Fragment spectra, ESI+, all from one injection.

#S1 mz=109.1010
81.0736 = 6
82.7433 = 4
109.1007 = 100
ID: The ion is C8H13+. May be an in-source fragment. Elutes at 244 s.

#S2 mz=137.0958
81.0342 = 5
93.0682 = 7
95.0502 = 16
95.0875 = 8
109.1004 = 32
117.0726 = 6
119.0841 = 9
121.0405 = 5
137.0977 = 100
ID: Precursor loses H2O to 119.0841, CO to 109.1004, C4H8 to 81.0342. Fragments with one fitting formula: 109.1004 C8H13+. No confident formula. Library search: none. Elutes at 245 s.

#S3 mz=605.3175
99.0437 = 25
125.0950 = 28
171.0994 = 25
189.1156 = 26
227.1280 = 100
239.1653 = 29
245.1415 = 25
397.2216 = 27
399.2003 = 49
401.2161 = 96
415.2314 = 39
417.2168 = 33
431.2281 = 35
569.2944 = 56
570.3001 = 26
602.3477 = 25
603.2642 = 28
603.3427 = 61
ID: Precursor loses 2 H2O to 569.2944. Fragments with one fitting formula: 99.0437 C5H7O2+. No confident formula. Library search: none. Elutes at 264 s.

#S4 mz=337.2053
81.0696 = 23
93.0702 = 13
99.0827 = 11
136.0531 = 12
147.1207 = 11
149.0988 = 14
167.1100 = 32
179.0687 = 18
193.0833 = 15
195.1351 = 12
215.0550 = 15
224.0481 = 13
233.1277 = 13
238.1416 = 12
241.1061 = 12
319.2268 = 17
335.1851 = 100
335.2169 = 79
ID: Fragments with one fitting formula: 93.0702 C7H9+, 81.0696 C6H9+. No confident formula. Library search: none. Elutes at 268 s.

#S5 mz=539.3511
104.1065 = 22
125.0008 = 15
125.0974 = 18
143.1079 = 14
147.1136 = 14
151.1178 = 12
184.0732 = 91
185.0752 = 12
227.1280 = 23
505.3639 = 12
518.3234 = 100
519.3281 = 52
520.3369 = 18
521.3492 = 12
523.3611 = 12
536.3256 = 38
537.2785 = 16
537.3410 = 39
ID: Precursor loses H2S to 505.3639. Fragments with one fitting formula: 104.1065 C5H14NO+. Often a marker: 104.1065 (choline); isomers are possible. No confident formula. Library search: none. Elutes at 280 s.

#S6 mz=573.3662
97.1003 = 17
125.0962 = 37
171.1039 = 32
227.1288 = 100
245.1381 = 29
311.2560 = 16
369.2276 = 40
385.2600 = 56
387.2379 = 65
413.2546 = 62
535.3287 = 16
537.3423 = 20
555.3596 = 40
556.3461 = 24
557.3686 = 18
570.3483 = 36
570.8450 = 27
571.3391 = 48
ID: Fragments with one fitting formula: 125.0962 C8H13O+, 97.1003 C7H13+. No confident formula. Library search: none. Elutes at 323 s.

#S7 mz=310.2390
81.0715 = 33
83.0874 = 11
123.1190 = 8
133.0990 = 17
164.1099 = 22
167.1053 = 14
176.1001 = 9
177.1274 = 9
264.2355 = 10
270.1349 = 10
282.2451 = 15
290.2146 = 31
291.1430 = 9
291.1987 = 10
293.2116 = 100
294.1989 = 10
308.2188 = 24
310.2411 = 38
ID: Precursor loses NH3 to 293.2116. No confident formula. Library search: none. Elutes at 331 s.

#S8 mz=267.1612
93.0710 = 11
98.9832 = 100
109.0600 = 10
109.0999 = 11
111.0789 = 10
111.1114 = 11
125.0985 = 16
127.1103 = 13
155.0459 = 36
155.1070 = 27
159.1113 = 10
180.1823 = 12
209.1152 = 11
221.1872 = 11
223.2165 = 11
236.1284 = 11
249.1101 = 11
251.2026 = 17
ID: Fragments with one fitting formula: 155.1070 C9H15O2+. No confident formula. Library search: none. Elutes at 333 s.

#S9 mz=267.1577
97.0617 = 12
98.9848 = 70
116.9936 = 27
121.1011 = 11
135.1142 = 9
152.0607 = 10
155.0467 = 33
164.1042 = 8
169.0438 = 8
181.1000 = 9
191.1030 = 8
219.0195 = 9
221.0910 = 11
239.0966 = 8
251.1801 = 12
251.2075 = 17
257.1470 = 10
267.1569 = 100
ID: Precursor loses C5H8O4 to 135.1142. Fragments with one fitting formula: 121.1011 C9H13+. No confident formula. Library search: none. Elutes at 334 s.

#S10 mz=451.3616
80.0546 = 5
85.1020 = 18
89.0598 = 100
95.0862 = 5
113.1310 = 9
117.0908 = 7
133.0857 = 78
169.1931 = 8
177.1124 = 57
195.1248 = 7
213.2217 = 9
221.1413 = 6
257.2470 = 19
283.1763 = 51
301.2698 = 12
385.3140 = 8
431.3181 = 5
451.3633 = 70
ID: C24H51O7+; most likely C24H50O7 as [M+H]+. No structure assigned. Likely class: Organooxygen compounds. A better scan would help confirm this. (p = 0.86). Elutes at 389 s.
Candidates for C24H50O7 [M+H]+, with the chance of each: Hexaethylene glycol monododecyl ether, CCCCCCCCCCCCOCCOCCOCCOCCOCCOCCO 45%; something else 55%
Assigned peaks: m/z 85.1020 C6H13+; m/z 95.0862 C7H11+; m/z 117.0908 C6H13O2+; m/z 213.2217 C14H29O+; m/z 257.2470 C16H33O2+; m/z 451.3633 C24H51O7+ (precursor)

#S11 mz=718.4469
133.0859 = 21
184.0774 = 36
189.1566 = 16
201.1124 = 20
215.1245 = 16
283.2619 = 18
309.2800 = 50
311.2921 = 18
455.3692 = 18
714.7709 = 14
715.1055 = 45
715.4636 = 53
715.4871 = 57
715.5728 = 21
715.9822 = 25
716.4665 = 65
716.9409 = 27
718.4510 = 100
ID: Fragments with one fitting formula: 133.0859 C6H13O3+. Often a marker: 133.0859 (polyethylene glycol unit); isomers are possible. No confident formula. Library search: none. Elutes at 462 s.

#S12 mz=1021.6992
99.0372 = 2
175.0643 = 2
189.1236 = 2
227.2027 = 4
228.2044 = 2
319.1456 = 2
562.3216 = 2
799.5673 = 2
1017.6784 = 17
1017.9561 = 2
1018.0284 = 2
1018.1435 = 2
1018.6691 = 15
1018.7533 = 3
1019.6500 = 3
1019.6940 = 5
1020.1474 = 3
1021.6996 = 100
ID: No confident formula. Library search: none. Elutes at 512 s.

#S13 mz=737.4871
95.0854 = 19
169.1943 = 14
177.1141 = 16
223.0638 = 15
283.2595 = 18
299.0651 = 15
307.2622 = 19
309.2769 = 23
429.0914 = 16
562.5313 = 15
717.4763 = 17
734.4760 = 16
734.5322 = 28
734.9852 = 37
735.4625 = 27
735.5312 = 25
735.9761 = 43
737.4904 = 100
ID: Fragments with one fitting formula: 169.1943 C12H25+, 95.0854 C7H11+. No confident formula. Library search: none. Elutes at 531 s.
